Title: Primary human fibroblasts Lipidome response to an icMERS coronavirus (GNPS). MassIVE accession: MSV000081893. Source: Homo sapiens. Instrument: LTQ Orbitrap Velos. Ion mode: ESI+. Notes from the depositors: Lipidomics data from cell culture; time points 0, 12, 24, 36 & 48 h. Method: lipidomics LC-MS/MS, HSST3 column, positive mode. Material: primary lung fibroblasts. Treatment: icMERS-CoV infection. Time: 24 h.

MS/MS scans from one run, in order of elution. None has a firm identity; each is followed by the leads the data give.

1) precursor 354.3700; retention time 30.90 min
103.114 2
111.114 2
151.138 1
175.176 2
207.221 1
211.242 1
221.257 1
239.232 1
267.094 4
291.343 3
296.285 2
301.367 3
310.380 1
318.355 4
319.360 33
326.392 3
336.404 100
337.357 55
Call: Ion formula probably C23H48NO+. This scan alone may not settle the call. Some main peaks are unassigned, so the spectrum may be mixed.

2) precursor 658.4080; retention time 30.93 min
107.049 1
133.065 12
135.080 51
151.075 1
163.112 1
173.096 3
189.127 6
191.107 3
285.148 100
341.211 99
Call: C41H56NO6+; most likely C41H52O6 as [M+NH4]+. No structure assigned. Likely class: Benzene and substituted derivatives. Estimated probability 0.87.
Ranked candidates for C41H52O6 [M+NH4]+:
  CC(C)(C)c1ccc(OCC(O)COc2ccc(C(C)(C)c3ccc(OCC(O)COc4ccc(C(C)(C)C)cc4)cc3)cc2)cc1 (in silico), p=0.22
  something else, p=0.78

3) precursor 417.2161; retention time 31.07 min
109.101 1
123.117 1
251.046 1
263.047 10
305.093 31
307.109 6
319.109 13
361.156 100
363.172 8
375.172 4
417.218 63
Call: Neutral losses: C4H8 to 361.156. Formula candidates: C26H29N2O3+ 0.50. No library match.

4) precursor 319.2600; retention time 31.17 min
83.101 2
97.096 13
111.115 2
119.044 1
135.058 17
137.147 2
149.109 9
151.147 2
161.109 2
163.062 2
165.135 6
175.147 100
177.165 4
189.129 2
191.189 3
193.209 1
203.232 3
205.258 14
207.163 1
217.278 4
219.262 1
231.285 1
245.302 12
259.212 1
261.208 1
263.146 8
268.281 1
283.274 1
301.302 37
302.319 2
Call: Ion formula probably C21H35O2+. This scan alone may not settle the call. Estimated probability 0.74.

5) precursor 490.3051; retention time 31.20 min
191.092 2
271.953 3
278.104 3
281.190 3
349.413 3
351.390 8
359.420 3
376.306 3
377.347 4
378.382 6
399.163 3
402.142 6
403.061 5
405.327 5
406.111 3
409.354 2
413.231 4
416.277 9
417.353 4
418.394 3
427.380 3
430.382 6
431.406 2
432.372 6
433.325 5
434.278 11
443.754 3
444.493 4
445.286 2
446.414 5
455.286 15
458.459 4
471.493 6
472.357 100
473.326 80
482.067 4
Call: Ion formula probably C28H45NO4P+. This ion alone may not settle the call. Some main peaks are unassigned, so the spectrum may be mixed.

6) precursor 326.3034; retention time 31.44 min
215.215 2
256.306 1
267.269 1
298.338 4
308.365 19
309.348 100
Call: Ion formula probably C20H40NO2+. Some main peaks are unassigned, so the spectrum may be mixed.

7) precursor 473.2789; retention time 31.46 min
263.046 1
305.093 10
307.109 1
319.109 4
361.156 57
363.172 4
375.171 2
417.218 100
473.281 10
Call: Neutral losses: C4H8 to 417.218. C28H42O4P+; most likely C28H41O4P as [M+H]+. No structure assigned. This scan alone may not settle the call. Estimated probability 0.85.
Ranked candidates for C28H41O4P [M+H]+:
  CC(C)(C)c1cc2c(c(C(C)(C)C)c1)OP(=O)(O)Oc1c-2cc(C(C)(C)C)cc1C(C)(C)C, p=0.40
  CCCc1cc2c(c(C(C)(C)C)c1)OP(=O)(O)Oc1c(cc(CCC)cc1C(C)(C)C)CC2, p=0.03
  something else, p=0.57

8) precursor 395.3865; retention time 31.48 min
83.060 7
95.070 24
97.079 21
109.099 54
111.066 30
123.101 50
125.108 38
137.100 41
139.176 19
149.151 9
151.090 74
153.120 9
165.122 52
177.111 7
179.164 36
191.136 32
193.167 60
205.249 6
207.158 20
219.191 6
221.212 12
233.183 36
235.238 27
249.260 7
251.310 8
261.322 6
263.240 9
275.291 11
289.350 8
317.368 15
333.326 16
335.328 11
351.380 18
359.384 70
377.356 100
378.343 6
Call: Ion formula C26H51O2+; adduct and structure open. This scan alone may not settle the call. Some main peaks are unassigned, so the spectrum may be mixed.

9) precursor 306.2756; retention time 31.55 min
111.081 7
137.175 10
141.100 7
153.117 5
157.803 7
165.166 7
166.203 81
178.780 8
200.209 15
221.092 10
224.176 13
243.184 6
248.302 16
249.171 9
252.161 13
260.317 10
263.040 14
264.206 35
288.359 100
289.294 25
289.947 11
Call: Ion formula probably C18H37NNaO+. This ion alone may not settle the call.

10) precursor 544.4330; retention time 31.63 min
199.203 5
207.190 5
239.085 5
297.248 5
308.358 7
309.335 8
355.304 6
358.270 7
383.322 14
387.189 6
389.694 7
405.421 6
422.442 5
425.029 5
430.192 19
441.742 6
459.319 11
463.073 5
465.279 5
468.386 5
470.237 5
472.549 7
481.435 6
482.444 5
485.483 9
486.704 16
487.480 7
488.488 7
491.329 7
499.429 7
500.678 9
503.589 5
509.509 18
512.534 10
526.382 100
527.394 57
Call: Ion formula probably C34H58NO4+. This scan alone may not settle the call.

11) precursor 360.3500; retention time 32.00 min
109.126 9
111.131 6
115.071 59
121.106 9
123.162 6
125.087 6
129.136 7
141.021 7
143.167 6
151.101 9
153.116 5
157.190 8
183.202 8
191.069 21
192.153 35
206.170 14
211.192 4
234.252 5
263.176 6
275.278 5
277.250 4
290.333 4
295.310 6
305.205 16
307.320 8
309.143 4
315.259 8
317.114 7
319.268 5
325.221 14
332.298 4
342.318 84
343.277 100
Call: Ion formula probably C21H46NO3+. This scan alone may not settle the call.

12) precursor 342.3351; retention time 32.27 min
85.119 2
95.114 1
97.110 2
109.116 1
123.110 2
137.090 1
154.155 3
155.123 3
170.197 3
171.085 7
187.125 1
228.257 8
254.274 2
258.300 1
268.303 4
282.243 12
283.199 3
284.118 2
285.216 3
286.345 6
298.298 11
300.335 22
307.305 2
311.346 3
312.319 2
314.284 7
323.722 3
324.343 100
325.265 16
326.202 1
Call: Ion formula C21H44NO2+; adduct and structure open. This scan alone may not settle the call. Some main peaks are unassigned, so the spectrum may be mixed.

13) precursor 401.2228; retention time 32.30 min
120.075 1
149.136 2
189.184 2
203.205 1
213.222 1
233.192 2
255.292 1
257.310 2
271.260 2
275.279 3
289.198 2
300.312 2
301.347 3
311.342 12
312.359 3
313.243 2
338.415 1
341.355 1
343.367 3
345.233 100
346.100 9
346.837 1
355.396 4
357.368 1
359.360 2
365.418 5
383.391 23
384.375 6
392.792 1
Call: Ion formula probably C24H30N2NaO2+. This ion alone may not settle the call. Estimated probability 0.74.

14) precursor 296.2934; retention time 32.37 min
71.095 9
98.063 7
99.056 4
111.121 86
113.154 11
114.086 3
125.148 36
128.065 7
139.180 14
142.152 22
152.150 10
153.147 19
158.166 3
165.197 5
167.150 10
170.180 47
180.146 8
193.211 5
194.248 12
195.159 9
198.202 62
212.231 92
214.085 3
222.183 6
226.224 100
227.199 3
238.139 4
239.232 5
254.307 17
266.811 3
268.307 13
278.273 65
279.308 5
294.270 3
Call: Ion formula probably C19H38NO+. This scan alone may not settle the call. Some main peaks are unassigned, so the spectrum may be mixed.

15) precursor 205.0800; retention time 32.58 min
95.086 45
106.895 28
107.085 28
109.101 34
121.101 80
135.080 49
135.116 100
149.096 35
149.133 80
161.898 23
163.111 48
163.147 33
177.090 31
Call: No formula scored well. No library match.

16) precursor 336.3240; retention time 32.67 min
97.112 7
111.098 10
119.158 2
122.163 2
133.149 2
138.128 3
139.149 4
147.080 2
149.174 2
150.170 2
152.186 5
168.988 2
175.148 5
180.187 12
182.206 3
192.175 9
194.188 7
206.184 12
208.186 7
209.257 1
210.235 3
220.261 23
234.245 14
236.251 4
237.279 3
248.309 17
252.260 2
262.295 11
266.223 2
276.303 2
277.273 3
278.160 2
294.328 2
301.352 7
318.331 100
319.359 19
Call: Ion formula probably C22H42NO+. This scan alone may not settle the call.
